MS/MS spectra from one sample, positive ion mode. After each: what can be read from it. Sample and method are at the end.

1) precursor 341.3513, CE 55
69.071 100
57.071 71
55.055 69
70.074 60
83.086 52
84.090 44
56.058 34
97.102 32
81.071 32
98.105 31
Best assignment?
By mass alone: 97.102 C7H13+, 83.086 C6H11+, 81.071 C6H9+, 69.071 C5H9+. Eluted at 14.5 min.

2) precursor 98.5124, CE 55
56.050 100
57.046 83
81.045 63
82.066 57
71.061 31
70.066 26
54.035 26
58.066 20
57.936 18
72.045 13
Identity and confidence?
No annotation. The spectrum may be mixed. Eluted at 14.6 min.

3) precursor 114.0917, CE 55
114.092 100 C6H12NO+ (precursor)
72.938 18
69.071 18 C5H9+ loss of CH3NO
72.082 18 C4H10N+ loss of C2H2O
79.055 16 C6H7+ loss of H2O + NH3
96.081 14 C6H10N+ loss of H2O
90.948 10
55.055 9 C4H7+ loss of C2H5NO
97.065 6 C6H9O+ loss of NH3
56.050 5 C3H6N+ loss of C3H6O
Which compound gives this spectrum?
Ion C6H12NO+, likely [M+H]+ of C6H11NO; structure open. Eluted at 14.5 min.
Candidates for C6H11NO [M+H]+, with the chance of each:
  Caprolactam, OC1=NCCCCC1 0.18
  3-iminohexan-2-one, CCCC(=N)C(C)=O 0.06
  something else 0.76

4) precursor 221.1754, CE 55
81.071 100 C6H9+
95.086 71 C7H11+
67.055 64 C5H7+
79.055 33 C6H7+
112.087 22
91.055 19 C7H7+
109.102 18 C8H13+
97.077 16
93.071 15 C7H9+
128.963 15
What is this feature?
Ion formula probably C11H25O4+. Eluted at 14.5 min.

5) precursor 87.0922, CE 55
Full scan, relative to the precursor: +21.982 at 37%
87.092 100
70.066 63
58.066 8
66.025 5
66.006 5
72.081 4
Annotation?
Precursor loses NH3 to 70.066. By mass alone: 72.081 C4H10N+, 70.066 C4H8N+. Eluted at 14.4 min.

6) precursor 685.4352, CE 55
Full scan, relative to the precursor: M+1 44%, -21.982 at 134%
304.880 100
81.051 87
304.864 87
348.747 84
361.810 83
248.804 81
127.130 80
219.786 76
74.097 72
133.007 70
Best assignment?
Composition C42H63NaO4P+; not identified further. Another ion of the same compound would help confirm this. Much of the strong signal is not assigned to this ion. Eluted at 14.6 min.

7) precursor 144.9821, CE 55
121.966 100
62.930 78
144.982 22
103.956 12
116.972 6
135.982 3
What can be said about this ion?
Reads as inorganic or metal-containing ion. Eluted at 14.5 min.

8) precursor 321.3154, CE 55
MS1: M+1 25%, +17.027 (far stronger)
69.071 100 C5H9+
55.055 71 C4H7+
95.086 65 C7H11+
81.071 64 C6H9+
83.086 60 C6H11+
67.055 47 C5H7+
97.102 35 C7H13+
57.071 29 C4H9+
109.102 26 C8H13+
93.070 25 C7H9+
Identity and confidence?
Ion C22H41O+, likely [M+H-H2O]+ of C22H42O2; structure open. Eluted at 14.5 min.

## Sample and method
Source: Bacteroides fragilis
Mass spectrometer: Thermo Q-Exactive HF
Material: microbial cells
Method: Fmoc-derivatization-LC-HRMS
Treatment: 13C-labelled inulin tracer
Strain: ATCC 25285
Time: 24 h
Sample: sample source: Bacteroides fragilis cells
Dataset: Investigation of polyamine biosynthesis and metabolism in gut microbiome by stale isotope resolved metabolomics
